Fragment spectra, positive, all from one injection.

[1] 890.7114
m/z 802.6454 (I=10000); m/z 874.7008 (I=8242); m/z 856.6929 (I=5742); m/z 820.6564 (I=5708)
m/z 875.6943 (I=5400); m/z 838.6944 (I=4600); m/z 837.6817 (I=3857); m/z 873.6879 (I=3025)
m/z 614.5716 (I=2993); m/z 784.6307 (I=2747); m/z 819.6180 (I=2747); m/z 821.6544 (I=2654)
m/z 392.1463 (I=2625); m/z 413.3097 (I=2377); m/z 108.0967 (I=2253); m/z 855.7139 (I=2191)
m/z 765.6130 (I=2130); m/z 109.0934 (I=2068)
Neutral losses: NH3 to 873.6879. Formula: undetermined. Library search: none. Eluted at 17.8 min.

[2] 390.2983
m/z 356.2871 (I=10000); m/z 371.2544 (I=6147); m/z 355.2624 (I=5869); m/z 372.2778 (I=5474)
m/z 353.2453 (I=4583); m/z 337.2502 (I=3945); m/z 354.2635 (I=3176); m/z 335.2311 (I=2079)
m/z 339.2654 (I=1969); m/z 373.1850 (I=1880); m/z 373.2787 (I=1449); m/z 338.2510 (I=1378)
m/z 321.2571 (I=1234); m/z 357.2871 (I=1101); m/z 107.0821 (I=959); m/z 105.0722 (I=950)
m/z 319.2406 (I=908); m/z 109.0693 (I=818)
Best ion formula, uncertain: C24H40NO3+. This ion alone may not settle the call. Much of the strong signal is not assigned to this ion. Eluted at 17.8 min.

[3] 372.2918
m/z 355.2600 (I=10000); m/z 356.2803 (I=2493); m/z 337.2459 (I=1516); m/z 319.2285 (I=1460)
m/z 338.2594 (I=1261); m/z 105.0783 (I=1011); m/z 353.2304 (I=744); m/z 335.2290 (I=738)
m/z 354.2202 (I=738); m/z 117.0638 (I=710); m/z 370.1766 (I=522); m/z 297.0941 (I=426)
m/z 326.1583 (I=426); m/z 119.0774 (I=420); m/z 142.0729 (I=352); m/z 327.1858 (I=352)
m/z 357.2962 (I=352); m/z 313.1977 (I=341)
Best ion formula, uncertain: C24H38NO2+. Estimated probability 0.81. Eluted at 17.8 min.
Peaks:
- 355.2600 = C24H35O2+ (loss of NH3)

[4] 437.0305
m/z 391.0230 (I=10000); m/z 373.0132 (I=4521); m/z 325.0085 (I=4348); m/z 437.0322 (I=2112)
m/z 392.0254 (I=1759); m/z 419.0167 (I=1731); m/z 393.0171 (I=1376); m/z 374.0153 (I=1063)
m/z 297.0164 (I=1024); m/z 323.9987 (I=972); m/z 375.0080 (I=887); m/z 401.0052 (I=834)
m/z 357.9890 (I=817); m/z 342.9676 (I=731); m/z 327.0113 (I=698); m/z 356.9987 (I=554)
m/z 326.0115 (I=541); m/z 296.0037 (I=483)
Neutral losses: H2O to 419.0167, CH2O2 to 391.0230, CH2O2 + H2O to 373.0132. Formula: undetermined. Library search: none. Eluted at 17.9 min.

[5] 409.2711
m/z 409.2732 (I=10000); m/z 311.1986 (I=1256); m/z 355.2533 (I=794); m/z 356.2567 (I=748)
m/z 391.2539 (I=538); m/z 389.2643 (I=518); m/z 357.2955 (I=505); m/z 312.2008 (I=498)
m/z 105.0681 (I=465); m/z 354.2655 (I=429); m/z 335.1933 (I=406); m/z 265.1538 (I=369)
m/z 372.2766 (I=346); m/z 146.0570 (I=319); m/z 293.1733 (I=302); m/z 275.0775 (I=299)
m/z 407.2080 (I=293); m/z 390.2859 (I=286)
Neutral losses: HF to 389.2643. Formula: undetermined. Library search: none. Eluted at 17.9 min.

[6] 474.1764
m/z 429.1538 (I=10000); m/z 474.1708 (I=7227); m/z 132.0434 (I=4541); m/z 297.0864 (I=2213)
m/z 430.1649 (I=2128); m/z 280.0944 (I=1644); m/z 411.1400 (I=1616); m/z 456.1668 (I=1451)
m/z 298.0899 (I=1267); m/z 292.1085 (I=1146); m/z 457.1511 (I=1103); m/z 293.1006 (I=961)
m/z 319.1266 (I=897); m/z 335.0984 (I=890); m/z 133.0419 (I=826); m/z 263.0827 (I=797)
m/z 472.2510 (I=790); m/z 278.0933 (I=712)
Neutral losses: NH3 to 457.1511, H2O to 456.1668, CH3NO to 429.1538. Formula: undetermined. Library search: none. Eluted at 18.0 min.

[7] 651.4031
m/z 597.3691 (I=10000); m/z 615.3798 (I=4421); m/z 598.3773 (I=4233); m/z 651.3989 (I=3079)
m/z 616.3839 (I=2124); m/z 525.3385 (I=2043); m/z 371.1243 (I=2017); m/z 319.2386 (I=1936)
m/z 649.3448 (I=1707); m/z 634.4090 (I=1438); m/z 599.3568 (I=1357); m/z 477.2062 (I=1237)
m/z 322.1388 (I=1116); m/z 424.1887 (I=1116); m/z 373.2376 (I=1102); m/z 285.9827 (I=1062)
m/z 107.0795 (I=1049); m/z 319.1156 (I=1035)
Neutral losses: 2 H2O to 615.3798, 3 H2O to 597.3691. Formula: undetermined. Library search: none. Eluted at 18.0 min.

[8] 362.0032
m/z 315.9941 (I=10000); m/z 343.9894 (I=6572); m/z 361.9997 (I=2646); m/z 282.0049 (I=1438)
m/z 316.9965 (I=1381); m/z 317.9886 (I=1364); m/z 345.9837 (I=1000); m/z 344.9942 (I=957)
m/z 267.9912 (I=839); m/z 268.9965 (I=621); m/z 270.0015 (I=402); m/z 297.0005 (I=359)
Reads as metal adduct ion. Estimated probability 0.61. Eluted at 18.0 min.

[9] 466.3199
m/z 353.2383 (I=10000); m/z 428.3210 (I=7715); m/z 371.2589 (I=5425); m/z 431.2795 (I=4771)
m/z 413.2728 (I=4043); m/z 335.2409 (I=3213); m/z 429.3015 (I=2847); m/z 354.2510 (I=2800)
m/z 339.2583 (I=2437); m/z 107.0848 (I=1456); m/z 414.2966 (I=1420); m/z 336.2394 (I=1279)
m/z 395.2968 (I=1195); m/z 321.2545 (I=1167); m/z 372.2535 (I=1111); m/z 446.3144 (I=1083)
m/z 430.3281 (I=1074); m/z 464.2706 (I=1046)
Best ion formula, uncertain: C26H44NO6+. This scan alone may not settle the call. Estimated probability 0.89. Eluted at 18.1 min.
Peaks:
- 107.0848 = C8H11+
- 335.2409 = C17H35O6+ (loss of C9H9N)
- 336.2394 = C16H34NO6+ (loss of C10H10)
- 371.2589 = C24H35O3+ (loss of C2H9NO3)
- 372.2535 = C23H34NO3+ (loss of C3H10O3)
- 413.2728 = C26H37O4+ (loss of 2 H2O + NH3)
- 431.2795 = C26H39O5+ (loss of H2O + NH3)

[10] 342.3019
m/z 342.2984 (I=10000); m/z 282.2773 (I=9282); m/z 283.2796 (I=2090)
C20H40NO3+; most likely C20H39NO3 as [M+H]+. No structure assigned. Estimated probability 0.77. Eluted at 18.1 min.
Peaks:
- 282.2773 = C18H36NO+ (loss of C2H4O2)
- 342.2984 = precursor

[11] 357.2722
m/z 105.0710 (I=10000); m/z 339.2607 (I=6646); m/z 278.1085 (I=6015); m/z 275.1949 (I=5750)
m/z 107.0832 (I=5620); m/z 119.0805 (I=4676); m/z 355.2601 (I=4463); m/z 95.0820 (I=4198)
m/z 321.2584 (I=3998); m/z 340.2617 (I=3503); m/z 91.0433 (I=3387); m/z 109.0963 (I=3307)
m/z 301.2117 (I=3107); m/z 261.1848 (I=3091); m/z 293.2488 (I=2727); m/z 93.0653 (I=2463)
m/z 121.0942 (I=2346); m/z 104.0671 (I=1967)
Neutral losses: H2O to 339.2607. Small ions: 119.0805 C4H11N2O2+. Formula: undetermined. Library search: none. Eluted at 18.1 min.

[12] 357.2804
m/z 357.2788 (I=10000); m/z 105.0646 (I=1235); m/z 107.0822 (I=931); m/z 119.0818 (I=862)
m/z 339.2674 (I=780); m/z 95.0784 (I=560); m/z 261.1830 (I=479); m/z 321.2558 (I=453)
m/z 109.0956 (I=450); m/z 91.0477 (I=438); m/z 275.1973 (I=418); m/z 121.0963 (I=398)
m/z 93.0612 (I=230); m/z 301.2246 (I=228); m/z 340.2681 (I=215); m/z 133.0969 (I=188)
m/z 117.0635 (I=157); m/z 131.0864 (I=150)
Best ion formula, uncertain: C24H37O2+. This scan alone may not settle the call. Eluted at 18.1 min.

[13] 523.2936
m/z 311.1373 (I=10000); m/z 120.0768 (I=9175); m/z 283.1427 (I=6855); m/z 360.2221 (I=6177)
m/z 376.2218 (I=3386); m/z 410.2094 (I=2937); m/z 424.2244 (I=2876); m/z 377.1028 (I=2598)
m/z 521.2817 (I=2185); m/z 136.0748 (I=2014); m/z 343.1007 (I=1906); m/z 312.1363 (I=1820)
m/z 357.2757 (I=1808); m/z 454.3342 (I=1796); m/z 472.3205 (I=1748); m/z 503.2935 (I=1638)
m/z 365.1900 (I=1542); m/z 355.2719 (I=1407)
Best ion formula, uncertain: C29H39N4O5+. Estimated probability 0.59. Eluted at 18.2 min.
Peaks:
- 120.0768 = C3H10N3O2+
- 136.0748 = C8H10NO+
- 312.1363 = C17H18N3O3+
- 343.1007 = C16H15N4O5+ (loss of C13H24)
- 376.2218 = C20H30N3O4+ (loss of C9H9NO)
- 424.2244 = C24H30N3O4+ (loss of C5H9NO)

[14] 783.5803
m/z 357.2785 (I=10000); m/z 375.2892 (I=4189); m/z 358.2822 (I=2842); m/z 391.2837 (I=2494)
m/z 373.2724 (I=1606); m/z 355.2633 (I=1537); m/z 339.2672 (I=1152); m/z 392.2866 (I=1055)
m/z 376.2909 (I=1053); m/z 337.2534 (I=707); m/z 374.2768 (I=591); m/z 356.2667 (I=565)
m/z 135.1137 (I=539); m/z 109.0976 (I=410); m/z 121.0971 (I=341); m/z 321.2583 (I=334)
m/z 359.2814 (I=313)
Tentatively CC(CCC(=O)O)C1CCC2C3C(O)CC4CC(OC(=O)CCC(C)C5CCC6C7C(O)CC8CC(O)CCC8(C)C7CC(O)C56C)CCC4(C)C3CCC12C or a related isomer (C48H78O8, [M+H]+). Estimated probability 0.51. Eluted at 18.3 min.
Peaks:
- 337.2534 = C24H33O+
- 339.2672 = C24H35O+
- 355.2633 = C24H35O2+
- 357.2785 = C24H37O2+
- 373.2724 = C24H37O3+
- 375.2892 = C24H39O3+
- 391.2837 = C24H39O4+
Structure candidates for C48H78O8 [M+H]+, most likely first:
- CC(CCC(=O)O)C1CCC2C3C(O)CC4CC(OC(=O)CCC(C)C5CCC6C7C(O)CC8CC(O)CCC8(C)C7CC(O)C56C)CCC4(C)C3CCC12C: 20%
- CC(CCC(=O)OC1CCC2(C)C(C1)CC(O)C1C2CC(O)C2(C)C(C(C)CCC(=O)O)CCC12)C1CCC2C3CCC4CC(O)CCC4(C)C3CC(O)C12C: 10%
- CC(CCC(=O)OC1CCC2(C)C(C1)CC(O)C1C2CC(O)C2(C)C(C(C)CCC(=O)O)CCC12)C1CCC2C3C(O)CC4CC(O)CCC4(C)C3CCC12C: 7%
- other: 63%

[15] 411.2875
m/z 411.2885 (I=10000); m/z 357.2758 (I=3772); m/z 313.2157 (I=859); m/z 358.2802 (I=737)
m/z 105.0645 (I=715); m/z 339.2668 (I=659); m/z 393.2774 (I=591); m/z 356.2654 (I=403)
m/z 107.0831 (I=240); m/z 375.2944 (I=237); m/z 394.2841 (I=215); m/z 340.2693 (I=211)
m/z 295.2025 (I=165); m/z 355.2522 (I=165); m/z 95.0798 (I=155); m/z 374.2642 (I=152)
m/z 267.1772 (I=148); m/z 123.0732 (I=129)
Neutral losses: H2O to 393.2774. Formula candidates: C22H39N2O5+, score 0.63. The first would be C22H38N2O5 as [M+H]+. Assuming C22H39N2O5+: assigned ions: 393.2774 C22H37N2O4+, 357.2758 C19H37N2O4+, 339.2668 C19H35N2O3+, 295.2025 C16H27N2O3+, 107.0831 C3H11N2O2+, 105.0645 C3H9N2O2+. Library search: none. Eluted at 18.4 min.

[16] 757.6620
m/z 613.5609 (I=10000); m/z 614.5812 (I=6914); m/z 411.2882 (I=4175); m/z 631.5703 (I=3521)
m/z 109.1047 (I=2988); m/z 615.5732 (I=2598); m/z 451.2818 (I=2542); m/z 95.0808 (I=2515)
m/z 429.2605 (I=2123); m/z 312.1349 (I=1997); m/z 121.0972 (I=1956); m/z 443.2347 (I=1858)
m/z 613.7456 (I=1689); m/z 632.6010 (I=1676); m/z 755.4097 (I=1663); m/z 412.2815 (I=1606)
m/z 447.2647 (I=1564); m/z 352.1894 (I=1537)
Formula candidates: C44H90N2O5P+, score 0.10. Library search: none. Eluted at 18.4 min.

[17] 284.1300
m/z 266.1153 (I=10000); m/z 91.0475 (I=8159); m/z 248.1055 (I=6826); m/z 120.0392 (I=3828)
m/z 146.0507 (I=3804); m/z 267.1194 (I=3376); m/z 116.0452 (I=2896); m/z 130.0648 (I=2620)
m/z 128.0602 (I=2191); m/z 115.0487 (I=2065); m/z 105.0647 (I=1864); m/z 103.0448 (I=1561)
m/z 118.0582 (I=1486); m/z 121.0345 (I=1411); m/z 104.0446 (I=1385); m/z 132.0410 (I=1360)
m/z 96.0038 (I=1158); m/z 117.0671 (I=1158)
Best ion formula, uncertain: C17H18NO3+. Much of the strong signal is not assigned to this ion. Eluted at 18.4 min.

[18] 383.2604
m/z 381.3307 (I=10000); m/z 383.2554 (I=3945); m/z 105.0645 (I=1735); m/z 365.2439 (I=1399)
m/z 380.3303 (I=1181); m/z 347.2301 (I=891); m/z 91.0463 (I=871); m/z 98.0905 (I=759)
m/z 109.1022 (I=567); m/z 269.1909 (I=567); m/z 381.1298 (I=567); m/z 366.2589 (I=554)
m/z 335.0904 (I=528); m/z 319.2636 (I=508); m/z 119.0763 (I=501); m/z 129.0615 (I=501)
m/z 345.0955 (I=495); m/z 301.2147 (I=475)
Small ions: 109.1022 C8H13+, 105.0645 C3H9N2O2+. Formula: undetermined. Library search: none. Eluted at 18.5 min.

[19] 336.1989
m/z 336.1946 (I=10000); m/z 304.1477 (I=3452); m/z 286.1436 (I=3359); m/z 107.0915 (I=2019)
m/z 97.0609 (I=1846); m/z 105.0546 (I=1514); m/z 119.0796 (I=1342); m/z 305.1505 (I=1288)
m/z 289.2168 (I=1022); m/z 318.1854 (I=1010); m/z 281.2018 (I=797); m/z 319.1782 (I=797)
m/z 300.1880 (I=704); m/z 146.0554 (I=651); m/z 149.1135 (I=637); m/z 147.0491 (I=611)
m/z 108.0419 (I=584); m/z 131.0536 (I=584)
[M+H]+ of C22H25NO2; best candidate, uncertain: CCCCCC(O)c1cccc(OCc2ccc3ccccc3n2)c1. Eluted at 18.6 min.

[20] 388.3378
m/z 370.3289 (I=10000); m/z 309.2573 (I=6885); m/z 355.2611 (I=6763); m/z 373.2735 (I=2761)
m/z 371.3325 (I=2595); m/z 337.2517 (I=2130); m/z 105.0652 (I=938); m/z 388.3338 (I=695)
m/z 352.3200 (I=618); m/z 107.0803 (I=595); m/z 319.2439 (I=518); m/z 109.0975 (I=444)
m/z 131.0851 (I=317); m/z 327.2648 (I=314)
Small ions: 107.0803 C3H11N2O2+, 105.0652 C3H9N2O2+. Formula: undetermined. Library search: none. Eluted at 18.6 min.

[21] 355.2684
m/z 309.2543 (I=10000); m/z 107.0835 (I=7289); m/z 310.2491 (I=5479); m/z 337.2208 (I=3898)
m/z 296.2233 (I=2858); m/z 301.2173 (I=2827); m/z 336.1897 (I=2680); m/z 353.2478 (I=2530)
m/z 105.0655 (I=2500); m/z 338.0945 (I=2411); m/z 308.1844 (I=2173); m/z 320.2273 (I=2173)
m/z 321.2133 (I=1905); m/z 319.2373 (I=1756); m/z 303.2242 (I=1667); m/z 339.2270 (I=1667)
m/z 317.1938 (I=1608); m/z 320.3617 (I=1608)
Best ion formula, uncertain: C24H35O2+. This scan alone may not settle the call. Much of the strong signal is not assigned to this ion. Eluted at 18.8 min.

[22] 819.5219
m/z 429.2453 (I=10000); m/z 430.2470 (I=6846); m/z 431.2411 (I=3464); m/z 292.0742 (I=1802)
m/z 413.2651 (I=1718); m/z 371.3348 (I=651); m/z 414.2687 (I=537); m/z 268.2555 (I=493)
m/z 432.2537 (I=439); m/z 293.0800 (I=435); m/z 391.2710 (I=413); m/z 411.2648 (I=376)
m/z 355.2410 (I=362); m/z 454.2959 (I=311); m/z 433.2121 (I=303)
Best ion formula, uncertain: C48H76KO8+. This ion alone may not settle the call. Estimated probability 0.90. Eluted at 18.8 min.
Peaks:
- 371.3348 = C26H43O+
- 391.2710 = C20H39O7+

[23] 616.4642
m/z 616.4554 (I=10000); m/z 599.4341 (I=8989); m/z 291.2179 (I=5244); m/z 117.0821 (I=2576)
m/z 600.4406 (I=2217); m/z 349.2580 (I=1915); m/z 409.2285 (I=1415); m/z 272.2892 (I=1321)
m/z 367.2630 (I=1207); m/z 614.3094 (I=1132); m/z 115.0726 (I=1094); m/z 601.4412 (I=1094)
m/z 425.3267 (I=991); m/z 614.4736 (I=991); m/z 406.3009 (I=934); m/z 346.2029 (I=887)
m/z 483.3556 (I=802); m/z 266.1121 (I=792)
Neutral losses: NH3 to 599.4341. Formula: undetermined. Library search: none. Eluted at 18.8 min.

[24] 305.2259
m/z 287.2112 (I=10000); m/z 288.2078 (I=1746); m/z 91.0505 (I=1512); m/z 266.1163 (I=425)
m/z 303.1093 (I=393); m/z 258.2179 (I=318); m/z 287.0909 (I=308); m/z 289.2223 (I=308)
Formula candidates: C16H34O3P+, score 0.10; C18H29N2O2+, score 0.08. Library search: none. Eluted at 18.8 min.

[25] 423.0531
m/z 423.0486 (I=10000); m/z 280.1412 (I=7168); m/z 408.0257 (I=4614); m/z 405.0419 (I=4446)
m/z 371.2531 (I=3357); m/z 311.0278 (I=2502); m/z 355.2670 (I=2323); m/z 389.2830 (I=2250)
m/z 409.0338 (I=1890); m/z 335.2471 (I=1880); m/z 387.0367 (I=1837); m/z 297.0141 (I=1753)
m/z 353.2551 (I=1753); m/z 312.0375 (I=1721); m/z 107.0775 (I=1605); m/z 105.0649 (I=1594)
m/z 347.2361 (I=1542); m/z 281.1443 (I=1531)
Neutral losses: H2O to 405.0419. Small ions: 105.0649 C3H9N2O2+. Formula candidates: C19H18BrF2N2O2+, score 0.32. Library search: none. Eluted at 18.9 min.

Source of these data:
Organisms in the study include: Salinispora, Pseudomonas stutzeri, Pseudomonas plecoglossicida, Bacillus velezensis
Mass spectrometer: micrOTOF-Q II
Study design: Marine bacterial isolates were grown in A1 liquid medium and extracted with ethyl acetate for molecular networking. The runs cover different isolates plus a medium control.
Preparation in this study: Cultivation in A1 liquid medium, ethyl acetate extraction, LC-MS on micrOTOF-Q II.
Extract: ethyl acetate
Material: culture extract
Medium: A1 liquid medium
Study: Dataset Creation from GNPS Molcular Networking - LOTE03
Keywords: Marine, Bacteria
